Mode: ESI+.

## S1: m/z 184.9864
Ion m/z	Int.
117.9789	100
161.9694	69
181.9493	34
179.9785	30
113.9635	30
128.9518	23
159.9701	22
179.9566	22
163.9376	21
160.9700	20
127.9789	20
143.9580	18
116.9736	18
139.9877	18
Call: Likely inorganic or metal-containing ion. Elutes at 0.5 min.

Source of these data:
Source: Homo sapiens
Instrument: maXis
Study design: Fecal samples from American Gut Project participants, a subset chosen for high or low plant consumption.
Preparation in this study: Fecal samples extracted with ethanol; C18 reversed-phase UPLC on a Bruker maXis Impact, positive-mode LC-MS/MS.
Extract: ethanol
Method: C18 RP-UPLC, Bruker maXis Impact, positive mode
Material: feces
Study: AGP high/low plant consumption subset
